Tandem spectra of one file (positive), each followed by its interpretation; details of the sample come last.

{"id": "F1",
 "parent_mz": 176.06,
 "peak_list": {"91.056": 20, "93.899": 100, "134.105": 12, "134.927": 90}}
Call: Likely inorganic or metal-containing ion. This scan alone may not settle the call. (p = 0.78). Observed at 17.1 min.

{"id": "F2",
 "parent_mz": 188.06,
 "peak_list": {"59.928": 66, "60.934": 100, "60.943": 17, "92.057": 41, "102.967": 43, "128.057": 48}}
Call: Likely inorganic or metal-containing ion. This scan alone may not settle the call. (p = 0.78). Observed at 17.1 min.

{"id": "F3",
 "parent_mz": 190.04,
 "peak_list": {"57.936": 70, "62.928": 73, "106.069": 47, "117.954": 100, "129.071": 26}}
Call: Likely inorganic or metal-containing ion. This scan alone may not settle the call. (p = 0.78). Observed at 17.1 min.

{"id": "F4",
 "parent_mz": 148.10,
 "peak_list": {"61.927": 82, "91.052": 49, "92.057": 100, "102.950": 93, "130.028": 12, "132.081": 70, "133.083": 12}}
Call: Likely inorganic or metal-containing ion. This scan alone may not settle the call. (p = 0.78). Observed at 17.2 min.

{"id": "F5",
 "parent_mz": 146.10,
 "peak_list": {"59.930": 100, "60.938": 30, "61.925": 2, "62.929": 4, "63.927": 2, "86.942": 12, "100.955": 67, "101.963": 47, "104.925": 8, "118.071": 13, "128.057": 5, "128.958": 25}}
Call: Likely inorganic or metal-containing ion. (p = 0.80). Observed at 17.2 min.

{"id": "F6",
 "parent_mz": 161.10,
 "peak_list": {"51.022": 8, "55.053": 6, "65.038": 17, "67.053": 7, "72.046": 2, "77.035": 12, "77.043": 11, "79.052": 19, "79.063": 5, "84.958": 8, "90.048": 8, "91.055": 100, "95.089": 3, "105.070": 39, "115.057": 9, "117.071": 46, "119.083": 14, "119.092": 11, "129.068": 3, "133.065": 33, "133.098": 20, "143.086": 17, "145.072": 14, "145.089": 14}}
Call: No formula scored well. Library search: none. Observed at 17.2 min.

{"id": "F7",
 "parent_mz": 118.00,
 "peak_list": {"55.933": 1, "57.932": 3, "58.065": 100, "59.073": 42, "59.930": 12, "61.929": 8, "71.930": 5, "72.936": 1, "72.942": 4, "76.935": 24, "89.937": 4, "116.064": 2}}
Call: Likely inorganic or metal-containing ion. This scan alone may not settle the call. (p = 0.78). Observed at 17.2 min.

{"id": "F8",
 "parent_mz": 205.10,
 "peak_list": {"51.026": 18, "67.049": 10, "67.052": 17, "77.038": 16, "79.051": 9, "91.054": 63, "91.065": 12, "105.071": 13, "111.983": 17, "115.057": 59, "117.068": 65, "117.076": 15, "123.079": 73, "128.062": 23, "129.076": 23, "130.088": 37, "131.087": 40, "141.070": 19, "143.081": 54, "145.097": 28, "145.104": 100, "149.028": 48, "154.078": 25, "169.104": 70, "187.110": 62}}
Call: Low-mass fragments fit 143.081 C6H11N2O2+, 141.070 C11H9+, 91.054 C7H7+, 77.038 C6H5+. Often a marker: 91.054 (benzyl or tropylium); isomers are possible. No formula scored well. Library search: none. Observed at 17.2 min.

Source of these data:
Source: Mus musculus
MS platform: ABI Sciex 5600 TripleTOF
Material: serum
Genotype: Ahr heterozygous (Ahr+/-)
Treatment: none (chow diet)
Sample: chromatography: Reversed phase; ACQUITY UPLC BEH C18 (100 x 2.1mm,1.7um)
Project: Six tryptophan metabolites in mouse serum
